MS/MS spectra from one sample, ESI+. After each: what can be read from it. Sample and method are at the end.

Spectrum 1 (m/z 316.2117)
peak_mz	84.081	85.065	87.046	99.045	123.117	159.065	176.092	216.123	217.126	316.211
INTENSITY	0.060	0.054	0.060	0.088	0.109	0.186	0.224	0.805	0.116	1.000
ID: Likely formula C16H29NO5 ([M+H]+, ion C16H30NO5+). Estimated probability 0.71. RT 1.5 min.
Assigned peaks: 84.081: C5H10N+; 85.065: C5H9O+; 99.045: C5H7O2+; 123.117: C9H15+ (C7H15NO5 lost); 159.065: C7H11O4+ (C9H19NO lost); 176.092: C7H14NO4+ (C9H16O lost); 216.123: C10H18NO4+ (C6H12O lost); 316.211: C16H30NO5+ precursor
Ranked candidates for C16H29NO5 [M+H]+: COC(=O)CCC(=O)OCCN1C(C)(C)CC(O)CC1(C)C, p=0.42; something else, p=0.58

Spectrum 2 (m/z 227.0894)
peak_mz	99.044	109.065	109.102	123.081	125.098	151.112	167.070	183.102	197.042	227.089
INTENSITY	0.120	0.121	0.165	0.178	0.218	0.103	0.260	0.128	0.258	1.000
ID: Likely formula C9H16O5 ([M+Na]+, ion C9H16NaO5+). Another ion of the same compound would help confirm this. Estimated probability 0.88. RT 1.6 min.
Assigned peaks: 99.044: C5H7O2+ (C4H9NaO3 lost); 109.065: C7H9O+ (C2H7NaO4 lost); 109.102: C8H13+ (CH3NaO5 lost); 167.070: C9H11O3+ (H5NaO2 lost); 197.042: C7H10NaO5+ (C2H6 lost); 227.089: C9H16NaO5+ precursor

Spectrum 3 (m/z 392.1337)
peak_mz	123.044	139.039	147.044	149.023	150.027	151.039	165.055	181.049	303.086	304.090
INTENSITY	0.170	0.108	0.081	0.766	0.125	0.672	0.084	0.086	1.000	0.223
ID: Likely formula C19H18O8 ([M+NH4]+, ion C19H22NO8+). Estimated probability 0.89. RT 1.6 min.
Assigned peaks: 123.044: C7H7O2+; 139.039: C7H7O3+; 147.044: C9H7O2+; 149.023: C8H5O3+; 151.039: C8H7O3+; 165.055: C9H9O3+; 181.049: C9H9O4+; 303.086: C16H15O6+ (C3H7NO2 lost)

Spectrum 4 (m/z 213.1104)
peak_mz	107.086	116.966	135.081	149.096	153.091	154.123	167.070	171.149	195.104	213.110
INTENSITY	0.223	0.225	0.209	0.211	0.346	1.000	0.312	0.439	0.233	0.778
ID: Low-mass fragments fit 149.096 C10H13O+. No confident formula. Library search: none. RT 1.6 min.

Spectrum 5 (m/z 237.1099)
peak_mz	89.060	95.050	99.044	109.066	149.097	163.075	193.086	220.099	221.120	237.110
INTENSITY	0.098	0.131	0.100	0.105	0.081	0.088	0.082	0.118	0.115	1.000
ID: Tentative composition C11H18NaO4+. This scan alone may not settle the call. RT 1.6 min.

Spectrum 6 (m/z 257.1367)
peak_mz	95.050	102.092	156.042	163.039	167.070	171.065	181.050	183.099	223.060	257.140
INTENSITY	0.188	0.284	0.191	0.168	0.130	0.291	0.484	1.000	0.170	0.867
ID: Low-mass fragments fit 102.092 C5H12NO+. No confident formula. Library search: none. RT 1.6 min.

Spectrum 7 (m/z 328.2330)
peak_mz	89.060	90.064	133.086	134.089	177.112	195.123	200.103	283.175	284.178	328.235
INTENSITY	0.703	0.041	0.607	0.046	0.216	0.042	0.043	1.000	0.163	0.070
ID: Tentatively CCOCCOCCOCCOCCOCCOCCO (C14H30O7, [M+NH4]+). Likely class: Organooxygen compounds. Estimated probability 0.62. RT 1.6 min.
Assigned peaks: 89.060: C4H9O2+; 133.086: C6H13O3+ (C8H21NO4 lost); 177.112: C8H17O4+ (C6H17NO3 lost); 195.123: C8H19O5+ (C6H15NO2 lost); 283.175: C12H27O7+ (C2H7N lost); 328.235: C14H34NO7+ precursor
Ranked candidates for C14H30O7 [M+NH4]+: CCOCCOCCOCCOCCOCCOCCO, p=0.62; something else, p=0.38

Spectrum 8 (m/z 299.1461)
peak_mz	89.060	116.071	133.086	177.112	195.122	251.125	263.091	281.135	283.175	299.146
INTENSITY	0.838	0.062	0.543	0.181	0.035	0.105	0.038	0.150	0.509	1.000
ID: Tentative composition C13H24NaO6+. This scan alone may not settle the call. Estimated probability 0.73. RT 1.6 min.
Assigned peaks: 89.060: C4H9O2+; 133.086: C6H13O3+ (C7H11NaO3 lost); 177.112: C8H17O4+ (C5H7NaO2 lost); 195.122: C8H19O5+ (C5H5NaO lost); 251.125: C12H20NaO4+ (CH4O2 lost); 281.135: C13H22NaO5+ (H2O lost); 299.146: C13H24NaO6+ precursor

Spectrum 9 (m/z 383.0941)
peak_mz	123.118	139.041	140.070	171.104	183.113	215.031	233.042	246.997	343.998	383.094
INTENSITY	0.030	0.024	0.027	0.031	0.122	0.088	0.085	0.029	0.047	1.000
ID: Tentative composition C15H20NaO10+. This scan alone may not settle the call. RT 1.6 min.

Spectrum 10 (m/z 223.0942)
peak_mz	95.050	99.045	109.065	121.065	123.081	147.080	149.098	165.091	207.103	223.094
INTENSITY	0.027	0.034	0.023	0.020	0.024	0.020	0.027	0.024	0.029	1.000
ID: Tentative composition C10H16NaO4+. Estimated probability 0.56. RT 1.7 min.
Assigned peaks: 95.050: C6H7O+ (C4H9NaO3 lost); 99.045: C5H7O2+ (C5H9NaO2 lost); 109.065: C7H9O+ (C3H7NaO3 lost); 121.065: C8H9O+ (C2H7NaO3 lost); 147.080: C10H11O+ (H5NaO3 lost); 165.091: C10H13O2+ (H3NaO2 lost); 223.094: C10H16NaO4+ precursor

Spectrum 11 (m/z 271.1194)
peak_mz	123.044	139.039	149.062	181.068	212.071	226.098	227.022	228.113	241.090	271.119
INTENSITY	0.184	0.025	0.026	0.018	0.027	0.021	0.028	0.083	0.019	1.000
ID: Mass differences fit HNCO to 228.113, CH3NO to 226.098. Candidate ion formulas, none certain: C14H15N4O2+, score 0.87. The first would be C14H14N4O2 as [M+H]+. Assuming C14H15N4O2+: fragments: 228.113 C13H14N3O+, 226.098 C13H12N3O+, 212.071 C13H10NO2+, 123.044 C7H7O2+. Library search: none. RT 1.7 min.

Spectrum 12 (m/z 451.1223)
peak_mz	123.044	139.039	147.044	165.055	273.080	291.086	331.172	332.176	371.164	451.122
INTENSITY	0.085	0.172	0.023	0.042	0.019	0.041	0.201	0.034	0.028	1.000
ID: Low-mass fragments fit 139.039 C7H7O3+, 123.044 C7H7O2+. No confident formula. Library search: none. RT 1.7 min.

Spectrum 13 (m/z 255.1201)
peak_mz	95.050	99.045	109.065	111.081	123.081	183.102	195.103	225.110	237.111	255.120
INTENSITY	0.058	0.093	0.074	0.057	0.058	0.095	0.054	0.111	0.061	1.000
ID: Tentative composition C11H20NaO5+. Another ion of the same compound would help confirm this. RT 1.7 min.

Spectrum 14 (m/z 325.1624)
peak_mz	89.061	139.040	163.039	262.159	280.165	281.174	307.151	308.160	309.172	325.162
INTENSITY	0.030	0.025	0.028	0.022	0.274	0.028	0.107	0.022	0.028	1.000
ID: Likely formula C15H26O6 ([M+Na]+, ion C15H26NaO6+). This scan alone may not settle the call. Estimated probability 0.75. RT 1.7 min.
Assigned peaks: 139.040: C7H7O3+ (C8H19NaO3 lost); 163.039: C9H7O3+ (C6H19NaO3 lost); 281.174: C14H26NaO4+ (CO2 lost); 307.151: C15H24NaO5+ (H2O lost); 325.162: C15H26NaO6+ precursor

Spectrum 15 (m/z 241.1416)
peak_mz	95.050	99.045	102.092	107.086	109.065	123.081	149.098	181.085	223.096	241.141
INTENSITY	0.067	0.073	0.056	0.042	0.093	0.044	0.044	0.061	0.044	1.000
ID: Tentative composition C11H22NaO4+. This scan alone may not settle the call. Estimated probability 0.80. RT 1.7 min.
Assigned peaks: 95.050: C6H7O+ (C5H15NaO3 lost); 99.045: C5H7O2+ (C6H15NaO2 lost); 107.086: C8H11+ (C3H11NaO4 lost); 109.065: C7H9O+ (C4H13NaO3 lost); 241.141: C11H22NaO4+ precursor

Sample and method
Listed for the study as a whole: Homo sapiens, environmental samples
Acquired on: Orbitrap (Q-Exactive)
Study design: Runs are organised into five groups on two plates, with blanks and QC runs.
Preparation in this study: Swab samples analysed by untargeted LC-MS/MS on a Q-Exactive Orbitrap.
Sample: material: swab
MassIVE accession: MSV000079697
